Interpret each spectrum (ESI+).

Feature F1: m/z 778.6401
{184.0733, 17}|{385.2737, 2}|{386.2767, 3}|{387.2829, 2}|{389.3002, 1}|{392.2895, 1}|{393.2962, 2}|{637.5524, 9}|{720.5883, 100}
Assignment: Tentatively the lipid SM 37:1;O3 (C42H85N2O7P, [M+NH4]+). This scan alone may not settle the call. Retention time: 430 s.

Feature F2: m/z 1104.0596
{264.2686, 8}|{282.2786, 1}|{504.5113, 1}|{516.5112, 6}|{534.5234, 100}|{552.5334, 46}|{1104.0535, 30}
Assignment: Tentative composition C70H139N2O6+. Much of the strong signal is not assigned to this ion. Retention time: 435 s.

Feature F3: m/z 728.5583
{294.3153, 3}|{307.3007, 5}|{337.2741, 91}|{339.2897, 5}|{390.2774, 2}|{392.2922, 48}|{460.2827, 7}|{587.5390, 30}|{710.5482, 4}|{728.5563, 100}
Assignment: Neutral losses: C2H8NO4P to 587.5390. Main product ions: 392.2922 C20H43NO4P+, 337.2741 C21H37O3+. Tentatively the lipid PE O-36:3 (C41H78NO7P, [M+H]+). Retention time: 444 s.

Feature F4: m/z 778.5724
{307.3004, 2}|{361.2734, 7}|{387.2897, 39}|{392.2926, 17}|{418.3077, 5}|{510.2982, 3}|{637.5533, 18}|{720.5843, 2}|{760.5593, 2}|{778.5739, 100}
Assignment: Neutral losses: C2H8NO4P to 637.5533. Assigned ions: 387.2897 C25H39O3+, 361.2734 C23H37O3+. Tentatively the lipid PE O-40:6 (C45H80NO7P, [M+H]+). Retention time: 447 s.

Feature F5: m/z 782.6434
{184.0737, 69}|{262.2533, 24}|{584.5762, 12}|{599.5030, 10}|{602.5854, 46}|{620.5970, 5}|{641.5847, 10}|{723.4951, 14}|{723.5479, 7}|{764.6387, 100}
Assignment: Neutral losses: H2O to 764.6387, C6H12O6 to 602.5854. Retention time: 457 s.

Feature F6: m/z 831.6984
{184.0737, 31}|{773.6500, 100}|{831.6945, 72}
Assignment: Tentative composition C48H97NO7P+. What was isolated is the M+1 isotope of that ion. Retention time: 458 s.

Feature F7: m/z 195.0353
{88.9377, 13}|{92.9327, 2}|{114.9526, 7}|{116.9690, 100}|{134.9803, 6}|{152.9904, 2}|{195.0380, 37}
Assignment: Likely inorganic or metal-containing ion. Retention time: 459 s.

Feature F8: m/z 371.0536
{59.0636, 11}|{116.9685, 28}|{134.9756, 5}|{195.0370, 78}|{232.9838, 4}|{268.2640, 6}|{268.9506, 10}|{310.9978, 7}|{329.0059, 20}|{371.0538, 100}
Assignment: Likely metal adduct ion. Retention time: 460 s.

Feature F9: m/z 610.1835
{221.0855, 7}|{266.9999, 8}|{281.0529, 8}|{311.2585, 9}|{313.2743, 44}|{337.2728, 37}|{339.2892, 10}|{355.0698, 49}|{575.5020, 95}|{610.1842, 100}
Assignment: Likely siloxane background ion. Retention time: 460 s.

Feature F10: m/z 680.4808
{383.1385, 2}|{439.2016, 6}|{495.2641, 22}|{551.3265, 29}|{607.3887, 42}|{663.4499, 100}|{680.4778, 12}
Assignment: Assigned ions: 663.4499 C42H64O4P+, 607.3887 C38H56O4P+, 551.3265 C34H48O4P+, 495.2641 C30H40O4P+, 439.2016 C26H32O4P+. [M+NH4]+ of C42H63O4P; probably Tris(2,4-di-tert-butylphenyl)phosphate, CC(C)(C)c1ccc(OP(=O)(Oc2ccc(C(C)(C)C)cc2C(C)(C)C)Oc2ccc(C(C)(C)C)cc2C(C)(C)C)c(C(C)(C)C)c1 or a near isomer. Class: Organic phosphoric acids and derivatives. Retention time: 463 s.
Possible structures for C42H63O4P [M+NH4]+ (probability): Tris(2,4-di-tert-butylphenyl)phosphate, CC(C)(C)c1ccc(OP(=O)(Oc2ccc(C(C)(C)C)cc2C(C)(C)C)Oc2ccc(C(C)(C)C)cc2C(C)(C)C)c(C(C)(C)C)c1: 0.41; tris(3,5-ditert-butylphenyl) phosphate, CC(C)(C)c1cc(OP(=O)(Oc2cc(C(C)(C)C)cc(C(C)(C)C)c2)Oc2cc(C(C)(C)C)cc(C(C)(C)C)c2)cc(C(C)(C)C)c1: 0.04; none of these: 0.55

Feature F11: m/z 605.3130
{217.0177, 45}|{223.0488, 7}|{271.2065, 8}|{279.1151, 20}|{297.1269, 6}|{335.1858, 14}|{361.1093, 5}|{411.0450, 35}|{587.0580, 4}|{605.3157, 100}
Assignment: [M+H]+ of C33H50O6P2; probably Bis (2,4-di-tert-butylphenyl) pentaerythritol diphosphite, CC(C)(C)c1ccc(OP2OCC3(CO2)COP(Oc2ccc(C(C)(C)C)cc2C(C)(C)C)OC3)c(C(C)(C)C)c1 or a near isomer. This scan alone may not settle the call. Retention time: 464 s.
Possible structures for C33H50O6P2 [M+H]+ (probability): Bis (2,4-di-tert-butylphenyl) pentaerythritol diphosphite, CC(C)(C)c1ccc(OP2OCC3(CO2)COP(Oc2ccc(C(C)(C)C)cc2C(C)(C)C)OC3)c(C(C)(C)C)c1: 0.35; CC(C)Cc1ccc(OP2OCC3(COP(Oc4ccc(C(C)(C)C)cc4CC(C)C)OC3)CO2)c(C(C)(C)C)c1: 0.04; CC(C)(C)c1cccc(C(C)(C)C)c1OP1OCC2(CO1)COP(Oc1c(C(C)(C)C)cccc1C(C)(C)C)OC2: 0.04; CC(C)Cc1ccc(OP2COC3(CO2)COP(Oc2ccc(C(C)(C)C)cc2CC(C)C)OC3)c(C(C)(C)C)c1: 0.03; none of these: 0.54

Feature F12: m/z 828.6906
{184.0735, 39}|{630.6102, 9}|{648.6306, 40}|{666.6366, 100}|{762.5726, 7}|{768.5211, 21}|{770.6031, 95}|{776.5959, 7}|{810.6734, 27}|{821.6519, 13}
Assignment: Neutral losses: C6H10O5 to 666.6366, C6H12O6 to 648.6306. Retention time: 466 s.

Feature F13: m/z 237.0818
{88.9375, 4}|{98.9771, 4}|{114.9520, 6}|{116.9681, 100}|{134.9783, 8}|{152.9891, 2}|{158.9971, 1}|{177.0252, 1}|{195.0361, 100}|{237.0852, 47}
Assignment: Likely calcium adduct ion: CaC8H21O3S+. Retention time: 467 s.

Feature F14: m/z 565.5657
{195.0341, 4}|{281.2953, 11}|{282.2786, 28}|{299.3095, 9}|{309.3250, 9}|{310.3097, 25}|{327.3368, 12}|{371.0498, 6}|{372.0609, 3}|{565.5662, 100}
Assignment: Main product ions: 327.3368 C20H43N2O+, 310.3097 C20H40NO+, 282.2786 C18H36NO+. [M+H]+ of C36H72N2O2; probably N-[2-(hexadecanoylamino)ethyl]octadecanamide, CCCCCCCCCCCCCCCCCC(=O)NCCNC(=O)CCCCCCCCCCCCCCC or a near isomer. Retention time: 467 s.
Possible structures for C36H72N2O2 [M+H]+ (probability): N-[2-(hexadecanoylamino)ethyl]octadecanamide, CCCCCCCCCCCCCCCCCC(=O)NCCNC(=O)CCCCCCCCCCCCCCC: 0.72; none of these: 0.28

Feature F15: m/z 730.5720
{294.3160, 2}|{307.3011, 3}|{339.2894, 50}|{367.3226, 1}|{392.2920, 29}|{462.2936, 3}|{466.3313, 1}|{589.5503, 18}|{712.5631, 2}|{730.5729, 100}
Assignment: Tentatively the lipid PE O-36:2 (C41H80NO7P, [M+H]+). Retention time: 467 s.

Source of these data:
Species: Homo sapiens
Run details: method: positive mode QTOF; clinical group: bipolar disorder (type I); material: fasted plasma
Study: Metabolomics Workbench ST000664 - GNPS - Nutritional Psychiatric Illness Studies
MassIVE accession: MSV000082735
